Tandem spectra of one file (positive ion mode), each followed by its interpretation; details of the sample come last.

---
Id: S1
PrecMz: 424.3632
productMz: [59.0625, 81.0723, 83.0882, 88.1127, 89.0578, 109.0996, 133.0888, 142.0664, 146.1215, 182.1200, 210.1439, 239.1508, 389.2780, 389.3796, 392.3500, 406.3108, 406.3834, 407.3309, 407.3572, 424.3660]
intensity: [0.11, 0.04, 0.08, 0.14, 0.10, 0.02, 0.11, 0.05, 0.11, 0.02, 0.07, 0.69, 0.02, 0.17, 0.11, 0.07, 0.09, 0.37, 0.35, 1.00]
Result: Best ion formula, uncertain: C22H50NO6+. Eluted at 4.8 min.

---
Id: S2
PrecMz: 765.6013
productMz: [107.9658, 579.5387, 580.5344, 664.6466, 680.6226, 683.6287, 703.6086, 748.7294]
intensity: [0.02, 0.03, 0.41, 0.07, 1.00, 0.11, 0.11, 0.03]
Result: Best ion formula, uncertain: C47H82NaO6+. This ion alone may not settle the call. Eluted at 9.2 min.

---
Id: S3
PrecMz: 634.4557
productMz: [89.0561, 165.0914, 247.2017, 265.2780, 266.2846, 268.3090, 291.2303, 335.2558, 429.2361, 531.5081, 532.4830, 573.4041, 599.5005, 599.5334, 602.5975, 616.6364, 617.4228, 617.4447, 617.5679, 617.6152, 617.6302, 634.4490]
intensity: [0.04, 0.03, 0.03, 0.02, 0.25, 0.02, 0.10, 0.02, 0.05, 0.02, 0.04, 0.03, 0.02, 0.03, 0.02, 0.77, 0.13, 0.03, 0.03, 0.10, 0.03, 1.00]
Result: Best ion formula, uncertain: C33H64NO10+. Eluted at 9.2 min.

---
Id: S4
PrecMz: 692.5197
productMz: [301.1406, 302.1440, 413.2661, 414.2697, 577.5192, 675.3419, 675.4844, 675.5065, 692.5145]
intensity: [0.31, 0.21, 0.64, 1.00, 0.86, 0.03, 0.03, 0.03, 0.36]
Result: Best ion formula, uncertain: C37H75NO8P+. Class: Glycerophospholipids. Eluted at 4.3 min.
Peak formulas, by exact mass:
692.5145 precursor
413.2661 C19H42O7P+
301.1406 C11H26O7P+

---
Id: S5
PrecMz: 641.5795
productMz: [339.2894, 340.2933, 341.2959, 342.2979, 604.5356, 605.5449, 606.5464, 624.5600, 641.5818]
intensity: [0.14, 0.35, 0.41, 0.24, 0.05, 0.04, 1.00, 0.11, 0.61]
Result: Best ion formula, uncertain: C38H77N2O5+. This ion alone may not settle the call. Eluted at 8.0 min.
Peak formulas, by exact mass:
641.5818 precursor
624.5600 C38H74NO5+
606.5464 C38H72NO4+
342.2979 C20H40NO3+
341.2959 C23H37N2+
339.2894 C21H39O3+

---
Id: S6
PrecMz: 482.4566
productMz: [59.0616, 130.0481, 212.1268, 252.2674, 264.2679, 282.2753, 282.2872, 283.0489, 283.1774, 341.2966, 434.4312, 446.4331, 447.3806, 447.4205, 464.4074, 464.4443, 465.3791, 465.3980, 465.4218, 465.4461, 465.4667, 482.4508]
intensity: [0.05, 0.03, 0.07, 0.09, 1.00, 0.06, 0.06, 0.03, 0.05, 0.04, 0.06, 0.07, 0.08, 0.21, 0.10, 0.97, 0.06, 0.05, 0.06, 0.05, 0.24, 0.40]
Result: A weak lead: Cer 30:1;O2, C30H59NO3, [M+H]+. A better scan would help confirm this. Eluted at 5.5 min.
Peak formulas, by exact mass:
482.4508 precursor
464.4443 C30H58NO2+
447.4205 C30H55O2+
446.4331 C30H56NO+
264.2679 C18H34N+
252.2674 C17H34N+

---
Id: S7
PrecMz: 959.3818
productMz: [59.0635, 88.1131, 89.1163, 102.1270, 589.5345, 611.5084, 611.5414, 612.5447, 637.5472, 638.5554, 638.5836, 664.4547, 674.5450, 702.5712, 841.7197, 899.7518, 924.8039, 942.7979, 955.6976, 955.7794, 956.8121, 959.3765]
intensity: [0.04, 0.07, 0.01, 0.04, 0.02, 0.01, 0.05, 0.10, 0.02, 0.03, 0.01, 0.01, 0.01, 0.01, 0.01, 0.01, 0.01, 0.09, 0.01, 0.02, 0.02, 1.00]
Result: Low-mass fragments fit 102.1270 C6H16N+, 88.1131 C5H14N+. Eluted at 10.5 min.

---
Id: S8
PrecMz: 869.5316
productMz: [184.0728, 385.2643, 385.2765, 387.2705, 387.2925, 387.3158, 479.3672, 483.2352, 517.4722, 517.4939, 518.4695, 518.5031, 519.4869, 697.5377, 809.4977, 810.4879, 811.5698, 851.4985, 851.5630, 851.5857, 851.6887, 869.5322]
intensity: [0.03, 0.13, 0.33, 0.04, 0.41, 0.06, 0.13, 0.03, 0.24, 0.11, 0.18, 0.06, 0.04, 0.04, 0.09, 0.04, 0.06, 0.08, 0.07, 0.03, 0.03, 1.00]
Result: Best ion formula, uncertain: C50H78O10P+. Eluted at 4.8 min.

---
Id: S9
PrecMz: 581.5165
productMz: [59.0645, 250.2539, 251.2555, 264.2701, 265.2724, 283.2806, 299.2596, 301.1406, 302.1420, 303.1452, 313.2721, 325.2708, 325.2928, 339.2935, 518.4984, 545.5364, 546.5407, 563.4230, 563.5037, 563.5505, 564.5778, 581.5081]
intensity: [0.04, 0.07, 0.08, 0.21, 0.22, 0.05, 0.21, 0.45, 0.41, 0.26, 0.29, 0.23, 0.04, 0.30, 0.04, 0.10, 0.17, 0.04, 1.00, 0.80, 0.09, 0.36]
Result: Best ion formula, uncertain: C36H69O5+. Eluted at 7.7 min.

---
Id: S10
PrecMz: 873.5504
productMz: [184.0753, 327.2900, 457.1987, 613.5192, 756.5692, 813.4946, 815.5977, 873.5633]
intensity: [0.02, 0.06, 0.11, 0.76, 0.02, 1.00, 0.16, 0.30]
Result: Likely formula C46H81O13P ([M+H]+, ion C46H82O13P+). Class: Glycerophospholipids. A better scan would help confirm this. Eluted at 5.6 min.
Peak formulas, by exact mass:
813.4946 C43H74O12P+
613.5192 C40H69O4+
327.2900 C20H39O3+

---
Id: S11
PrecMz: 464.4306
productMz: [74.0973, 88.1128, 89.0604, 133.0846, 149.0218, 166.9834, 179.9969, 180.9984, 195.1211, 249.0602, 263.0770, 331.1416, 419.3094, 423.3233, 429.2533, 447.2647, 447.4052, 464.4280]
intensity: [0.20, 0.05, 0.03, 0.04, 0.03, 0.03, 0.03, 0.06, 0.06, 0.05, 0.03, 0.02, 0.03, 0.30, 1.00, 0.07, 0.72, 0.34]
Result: Neutral losses: NH3 to 447.4052. Low-mass fragments fit 88.1128 C5H14N+, 74.0973 C4H12N+. Eluted at 4.5 min.

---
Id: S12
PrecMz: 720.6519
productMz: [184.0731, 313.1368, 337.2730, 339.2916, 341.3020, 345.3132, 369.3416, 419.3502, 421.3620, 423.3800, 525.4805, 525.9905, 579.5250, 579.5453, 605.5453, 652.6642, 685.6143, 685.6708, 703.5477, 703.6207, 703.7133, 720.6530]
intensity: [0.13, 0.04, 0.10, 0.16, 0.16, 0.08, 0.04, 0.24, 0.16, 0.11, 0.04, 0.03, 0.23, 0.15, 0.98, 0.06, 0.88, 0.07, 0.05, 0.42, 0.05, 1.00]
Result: The ion is C45H86NO5+. Class: Glycerolipids. Eluted at 9.0 min.
Peak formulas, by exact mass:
720.6530 precursor
703.6207 C45H83O5+
685.6143 C45H81O4+
419.3502 C27H47O3+
345.3132 C24H41O+
337.2730 C21H37O3+
184.0731 C9H12O4+•

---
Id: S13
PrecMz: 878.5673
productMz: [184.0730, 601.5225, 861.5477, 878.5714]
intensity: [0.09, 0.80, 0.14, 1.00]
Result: Best ion formula, uncertain: C45H83NO13P+. The selected precursor is its M+2 isotope peak. Eluted at 5.5 min.

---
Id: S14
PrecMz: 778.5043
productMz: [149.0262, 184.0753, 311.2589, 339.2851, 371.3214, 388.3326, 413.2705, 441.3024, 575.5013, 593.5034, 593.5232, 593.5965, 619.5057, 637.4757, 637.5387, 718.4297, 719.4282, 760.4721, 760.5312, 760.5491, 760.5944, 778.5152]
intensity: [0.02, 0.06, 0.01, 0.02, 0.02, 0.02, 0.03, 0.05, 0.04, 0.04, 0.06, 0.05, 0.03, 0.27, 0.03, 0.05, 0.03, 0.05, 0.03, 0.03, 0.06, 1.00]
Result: Best ion formula, uncertain: C43H73NO9P+. Eluted at 4.5 min.
Peak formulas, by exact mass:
760.4721 C43H69O9P+•
719.4282 C40H64O9P+
619.5057 C42H67O3+
593.5034 C37H70O3P+
575.5013 C37H67O4+
441.3024 C28H41O4+
311.2589 C19H35O3+
184.0753 C12H10NO+

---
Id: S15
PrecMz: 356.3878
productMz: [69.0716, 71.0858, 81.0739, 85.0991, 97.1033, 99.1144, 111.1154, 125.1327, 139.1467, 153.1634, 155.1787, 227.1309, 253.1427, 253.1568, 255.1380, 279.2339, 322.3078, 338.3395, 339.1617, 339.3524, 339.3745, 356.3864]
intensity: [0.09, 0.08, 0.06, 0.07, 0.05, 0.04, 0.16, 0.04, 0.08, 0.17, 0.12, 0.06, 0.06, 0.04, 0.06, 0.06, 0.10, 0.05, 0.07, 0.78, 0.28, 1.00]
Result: Best ion formula, uncertain: C23H50NO+. A better scan would help confirm this. Eluted at 5.7 min.

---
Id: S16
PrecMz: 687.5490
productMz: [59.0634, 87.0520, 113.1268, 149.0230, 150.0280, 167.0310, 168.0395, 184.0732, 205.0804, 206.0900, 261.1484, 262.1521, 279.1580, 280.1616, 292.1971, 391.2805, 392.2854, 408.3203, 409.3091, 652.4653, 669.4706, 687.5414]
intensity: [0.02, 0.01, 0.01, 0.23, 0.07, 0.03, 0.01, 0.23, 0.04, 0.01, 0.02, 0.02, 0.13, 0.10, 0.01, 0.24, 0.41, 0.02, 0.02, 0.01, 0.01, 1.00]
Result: Best ion formula, uncertain: C38H76N2O6P+. A better scan would help confirm this. Eluted at 4.9 min.

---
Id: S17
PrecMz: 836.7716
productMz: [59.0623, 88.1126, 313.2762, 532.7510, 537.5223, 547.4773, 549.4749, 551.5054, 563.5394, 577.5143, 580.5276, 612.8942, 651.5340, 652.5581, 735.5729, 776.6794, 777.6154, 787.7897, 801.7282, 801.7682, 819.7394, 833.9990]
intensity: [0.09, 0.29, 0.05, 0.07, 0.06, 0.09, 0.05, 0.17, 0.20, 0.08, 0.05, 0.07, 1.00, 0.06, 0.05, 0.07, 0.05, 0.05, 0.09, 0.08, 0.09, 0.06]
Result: Best ion formula, uncertain: C52H102NO6+. Eluted at 9.8 min.

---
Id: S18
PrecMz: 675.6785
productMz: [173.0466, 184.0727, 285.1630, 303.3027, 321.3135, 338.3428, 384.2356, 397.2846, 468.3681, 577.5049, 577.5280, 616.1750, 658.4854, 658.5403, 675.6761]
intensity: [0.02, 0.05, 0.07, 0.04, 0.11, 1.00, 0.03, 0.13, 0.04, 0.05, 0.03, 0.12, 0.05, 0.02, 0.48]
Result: Likely the lipid FA 22:1 amide (C22H43NO, [2M+H]+). This ion alone may not settle the call. Eluted at 4.5 min.
Peak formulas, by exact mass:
675.6761 precursor
338.3428 C22H44NO+
321.3135 C22H41O+

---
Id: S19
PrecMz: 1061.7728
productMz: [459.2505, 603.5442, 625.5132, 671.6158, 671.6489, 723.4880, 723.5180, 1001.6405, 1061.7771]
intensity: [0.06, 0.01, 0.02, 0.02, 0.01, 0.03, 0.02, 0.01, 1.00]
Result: Tentatively CCCCCCCCC=CCCCCCCCC(=O)OCC(O)COP(=O)(O)OCC(COC(=O)CCCCCCCC=CCCCCCCCC)OC(=O)CCCCCCCC=CCCCCCCCC or a related isomer (C60H111O11P, [M+Na]+). Eluted at 8.7 min.
Peak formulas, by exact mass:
1061.7771 precursor
671.6158 C41H83O6+

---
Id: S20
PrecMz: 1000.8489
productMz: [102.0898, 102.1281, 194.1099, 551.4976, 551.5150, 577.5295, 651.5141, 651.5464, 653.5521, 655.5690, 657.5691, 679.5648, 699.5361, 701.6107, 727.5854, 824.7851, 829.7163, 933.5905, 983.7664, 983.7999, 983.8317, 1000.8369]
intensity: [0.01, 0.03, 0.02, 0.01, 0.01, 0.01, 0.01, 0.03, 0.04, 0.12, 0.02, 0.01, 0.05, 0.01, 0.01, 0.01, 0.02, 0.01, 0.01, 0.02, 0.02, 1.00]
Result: Best ion formula, uncertain: C60H115NNaO8+. This ion alone may not settle the call. Eluted at 10.5 min.
Peak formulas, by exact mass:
727.5854 C44H80NaO6+
701.6107 C45H81O5+
657.5691 C39H77O7+
653.5521 C41H74NaO4+
651.5464 C39H73NO6+•
651.5141 C37H72NaO7+
577.5295 C39H70NaO+
551.5150 C37H68NaO+
551.4976 C33H68NaO4+
194.1099 C15H14+•
102.1281 C6H16N+

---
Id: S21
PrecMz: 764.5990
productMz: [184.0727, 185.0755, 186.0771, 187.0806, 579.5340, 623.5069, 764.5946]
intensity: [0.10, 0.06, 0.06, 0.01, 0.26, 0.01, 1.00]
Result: Best ion formula, uncertain: C43H84NNaO6P+. This ion alone may not settle the call. Eluted at 6.6 min.

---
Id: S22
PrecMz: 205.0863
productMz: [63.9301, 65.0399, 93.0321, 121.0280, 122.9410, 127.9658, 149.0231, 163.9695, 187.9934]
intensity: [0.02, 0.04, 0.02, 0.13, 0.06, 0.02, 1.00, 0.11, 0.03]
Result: [M+H-H2O]+ of C12H14O4; probably Monobutyl phthalate, CCCCOC(=O)c1ccccc1C(=O)O or a near isomer. Class: Benzene and substituted derivatives. Eluted at 7.8 min.
Chance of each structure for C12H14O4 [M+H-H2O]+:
Monobutyl phthalate, CCCCOC(=O)c1ccccc1C(=O)O (0.39)
something else (0.61)
Peak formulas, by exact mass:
149.0231 C8H5O3+
121.0280 C7H5O2+

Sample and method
Sample origin: Mus musculus
Genotype: wild type
Material: macrophages
Treatment: adipocyte conditioned medium, palmitate + oleate
Method: QTOF positive mode
Dataset: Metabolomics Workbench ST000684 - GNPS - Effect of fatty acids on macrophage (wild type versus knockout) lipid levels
